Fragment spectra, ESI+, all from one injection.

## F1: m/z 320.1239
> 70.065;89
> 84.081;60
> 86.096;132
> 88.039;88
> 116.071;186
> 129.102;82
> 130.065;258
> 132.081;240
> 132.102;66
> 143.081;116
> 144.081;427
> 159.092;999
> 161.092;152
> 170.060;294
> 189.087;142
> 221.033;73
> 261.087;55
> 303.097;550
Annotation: [M+H]+ of C15H17N3O5; probably Tryptophyl-Aspartate, NC(Cc1c[nH]c2ccccc12)C(=O)NC(CC(=O)O)C(=O)O or a near isomer. Likely class: Carboxylic acids and derivatives. Eluted at 40 s.
Assigned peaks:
  303.097 = C15H15N2O5+ loss of NH3
  261.087 = C13H13N2O4+ loss of C2H5NO
  189.087 = C7H13N2O4+ loss of C8H5NO
  170.060 = C11H8NO+ loss of C4H10N2O4
  161.092 = C6H13N2O3+ loss of C9H5NO2
  159.092 = C10H11N2+ loss of C5H7NO5
  144.081 = C10H10N+ loss of C5H8N2O5
  143.081 = C6H11N2O2+ loss of C9H7NO3
  132.081 = C9H10N+ loss of C6H8N2O5
  130.065 = C9H8N+ loss of C6H10N2O5
  129.102 = C6H13N2O+ loss of C9H5NO4
  116.071 = C5H10NO2+
  88.039 = C3H6NO2+
  86.096 = C5H12N+
  84.081 = C5H10N+
  70.065 = C4H8N+
Ranked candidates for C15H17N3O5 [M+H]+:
  Tryptophyl-Aspartate, NC(Cc1c[nH]c2ccccc12)C(=O)NC(CC(=O)O)C(=O)O 71%
  not listed 29%

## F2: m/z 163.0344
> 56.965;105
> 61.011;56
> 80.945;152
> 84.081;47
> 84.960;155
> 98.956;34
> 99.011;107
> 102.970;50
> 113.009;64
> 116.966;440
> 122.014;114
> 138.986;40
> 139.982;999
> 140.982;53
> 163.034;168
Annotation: Likely inorganic or metal-containing ion. Eluted at 41 s.

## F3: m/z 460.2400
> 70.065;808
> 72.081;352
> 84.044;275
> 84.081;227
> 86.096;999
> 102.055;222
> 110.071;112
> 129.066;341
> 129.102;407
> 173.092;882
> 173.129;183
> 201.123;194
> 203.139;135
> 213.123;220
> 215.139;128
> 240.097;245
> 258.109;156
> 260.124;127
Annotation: Likely formula C19H33N5O8 ([M+H]+, ion C19H34N5O8+). Eluted at 41 s.
Assigned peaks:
  260.124 = C10H18N3O5+
  258.109 = C10H16N3O5+
  240.097 = C10H14N3O4+
  215.139 = C10H19N2O3+
  213.123 = C10H17N2O3+
  203.139 = C9H19N2O3+
  201.123 = C9H17N2O3+
  173.129 = C8H17N2O2+
  173.092 = C7H13N2O3+
  129.102 = C6H13N2O+
  129.066 = C5H9N2O2+
  110.071 = C5H8N3+
  102.055 = C4H8NO2+
  86.096 = C5H12N+
  84.081 = C5H10N+
  84.044 = C4H6NO+
  72.081 = C4H10N+
  70.065 = C4H8N+

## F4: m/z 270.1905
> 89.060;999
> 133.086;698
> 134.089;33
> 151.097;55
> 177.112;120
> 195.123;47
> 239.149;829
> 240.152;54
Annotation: Likely formula C11H24O6 ([M+NH4]+, ion C11H28NO6+). Eluted at 43 s.
Assigned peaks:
  239.149 = C10H23O6+ loss of CH5N
  195.123 = C8H19O5+ loss of C3H9NO
  177.112 = C8H17O4+ loss of C3H11NO2
  151.097 = C6H15O4+ loss of C5H13NO2
  133.086 = C6H13O3+ loss of C5H15NO3
  89.060 = C4H9O2+ loss of C7H19NO4
Ranked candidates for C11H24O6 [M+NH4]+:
  2-[2-[2-[2-(ethoxymethoxy)ethoxy]ethoxy]ethoxy]ethanol, CCOCOCCOCCOCCOCCO 32%
  2,5,8,11,14-Pentaoxahexadecan-16-ol, COCCOCCOCCOCCOCCO 11%
  not listed 57%

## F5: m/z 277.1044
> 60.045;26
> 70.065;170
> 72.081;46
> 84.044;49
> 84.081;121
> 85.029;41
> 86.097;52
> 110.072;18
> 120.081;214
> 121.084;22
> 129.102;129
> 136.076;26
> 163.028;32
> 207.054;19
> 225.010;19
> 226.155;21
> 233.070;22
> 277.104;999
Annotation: Low-mass fragments fit 136.076 C8H10NO+, 129.102 C6H13N2O+, 120.081 C8H10N+, 110.072 C5H8N3+, 86.097 C5H12N+, 85.029 C4H5O2+, 84.081 C5H10N+, 84.044 C4H6NO+, 72.081 C4H10N+, 70.065 C4H8N+, 60.045 C2H6NO+. Possible markers: 120.081 (phenylalanine immonium), 86.097 (leucine or isoleucine immonium), 84.081 (lysine or pipecolate immonium). Ranked ion formulas (unconfirmed): C11H13N6O3+ 0.29. Eluted at 44 s.

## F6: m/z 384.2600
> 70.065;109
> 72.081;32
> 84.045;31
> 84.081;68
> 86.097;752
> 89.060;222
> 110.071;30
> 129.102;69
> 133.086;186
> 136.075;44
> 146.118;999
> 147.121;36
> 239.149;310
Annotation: Tentative composition C17H38NO8+. Eluted at 45 s.
Assigned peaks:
  239.149 = C10H23O6+ loss of C7H15NO2
  146.118 = C7H16NO2+
  136.075 = C8H10NO+
  133.086 = C6H13O3+
  89.060 = C4H9O2+
  86.097 = C5H12N+
  84.081 = C5H10N+
  70.065 = C4H8N+

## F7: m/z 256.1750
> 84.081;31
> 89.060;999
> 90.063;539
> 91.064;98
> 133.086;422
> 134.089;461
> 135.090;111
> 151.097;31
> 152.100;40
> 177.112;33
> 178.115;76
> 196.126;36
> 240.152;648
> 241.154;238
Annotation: The ion is C10H26NO6+. Another ion of the same compound would help confirm this. Eluted at 45 s.

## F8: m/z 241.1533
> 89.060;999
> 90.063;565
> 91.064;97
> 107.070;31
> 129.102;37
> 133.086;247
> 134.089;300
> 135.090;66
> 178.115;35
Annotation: Low-mass fragments fit 133.086 C6H13O3+, 89.060 C4H9O2+. Possible markers: 133.086 (polyethylene glycol unit), 89.060 (polyethylene glycol unit). Eluted at 47 s.

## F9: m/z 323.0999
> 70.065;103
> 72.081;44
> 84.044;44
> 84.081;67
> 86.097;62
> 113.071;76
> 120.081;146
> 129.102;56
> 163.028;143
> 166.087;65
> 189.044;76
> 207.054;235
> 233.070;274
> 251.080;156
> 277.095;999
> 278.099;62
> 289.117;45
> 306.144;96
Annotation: Likely metal adduct ion. Eluted at 49 s.

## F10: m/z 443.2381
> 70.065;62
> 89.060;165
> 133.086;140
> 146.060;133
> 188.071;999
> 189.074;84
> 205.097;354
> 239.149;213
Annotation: Low-mass fragments fit 133.086 C6H13O3+, 89.060 C4H9O2+, 70.065 C4H8N+. Possible markers: 89.060 (polyethylene glycol unit). Ranked ion formulas (unconfirmed): C21H35N2O8+ 0.47. Eluted at 49 s.

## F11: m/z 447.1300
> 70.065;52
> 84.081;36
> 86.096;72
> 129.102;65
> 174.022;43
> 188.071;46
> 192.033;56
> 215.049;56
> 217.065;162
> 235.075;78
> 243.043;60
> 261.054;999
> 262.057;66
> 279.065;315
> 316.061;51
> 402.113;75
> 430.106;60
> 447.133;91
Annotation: Low-mass fragments fit 129.102 C6H13N2O+, 86.096 C5H12N+, 70.065 C4H8N+. Eluted at 50 s.

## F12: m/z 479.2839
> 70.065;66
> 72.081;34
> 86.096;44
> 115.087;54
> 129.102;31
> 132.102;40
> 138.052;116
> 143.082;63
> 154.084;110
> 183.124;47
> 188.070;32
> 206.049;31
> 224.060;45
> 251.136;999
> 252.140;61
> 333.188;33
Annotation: The ion is C22H40N4NaO6+. This scan alone may not settle the call. Eluted at 51 s.
Assigned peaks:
  251.136 = C11H20N2NaO3+
  183.124 = C8H15N4O+
  154.084 = C6H13NNaO2+
  143.082 = C6H11N2O2+
  138.052 = C5H9NNaO2+
  132.102 = C6H14NO2+
  115.087 = C5H11N2O+
  86.096 = C5H12N+
  70.065 = C4H8N+

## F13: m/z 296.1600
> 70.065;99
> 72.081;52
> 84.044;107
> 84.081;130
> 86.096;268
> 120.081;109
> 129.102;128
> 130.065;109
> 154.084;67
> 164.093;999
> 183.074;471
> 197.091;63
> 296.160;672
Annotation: Tentative composition C14H22N3O4+. The call may need more than this one scan. Eluted at 51 s.

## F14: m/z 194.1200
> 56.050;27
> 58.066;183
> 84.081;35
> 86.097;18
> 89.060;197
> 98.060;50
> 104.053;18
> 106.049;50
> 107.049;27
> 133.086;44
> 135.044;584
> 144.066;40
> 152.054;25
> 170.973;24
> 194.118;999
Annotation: Likely formula C11H15NO2 ([M+H]+, ion C11H16NO2+). Eluted at 52 s.
Assigned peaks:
  194.118 = C11H16NO2+ (precursor)
  135.044 = C8H7O2+ loss of C3H9N
  107.049 = C7H7O+ loss of C4H9NO
  98.060 = C5H8NO+ loss of C6H8O
  84.081 = C5H10N+ loss of C6H6O2
  58.066 = C3H8N+ loss of C8H8O2
  56.050 = C3H6N+ loss of C8H10O2
Ranked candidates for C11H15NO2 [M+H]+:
  Butyl 4-aminobenzoate, CCCCOC(=O)c1ccc(N)cc1 20%
  pentyl pyridine-4-carboxylate, CCCCCOC(=O)c1ccncc1 4%
  not listed 76%

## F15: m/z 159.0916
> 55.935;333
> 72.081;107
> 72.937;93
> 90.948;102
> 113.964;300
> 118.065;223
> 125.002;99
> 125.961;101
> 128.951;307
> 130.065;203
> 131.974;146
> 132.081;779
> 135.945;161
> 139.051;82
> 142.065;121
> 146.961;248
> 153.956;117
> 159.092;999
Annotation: The ion is C10H11N2+. Eluted at 52 s.

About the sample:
Organism: Homo sapiens
Instrument: Q Exactive
Preparation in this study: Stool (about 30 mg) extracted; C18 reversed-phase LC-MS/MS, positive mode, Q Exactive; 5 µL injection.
Sample metadata: material: feces; clinical group: inflammatory bowel disease; method: C18 reversed-phase, positive mode, Q Exactive
Dataset: SEED - Hyperbaric
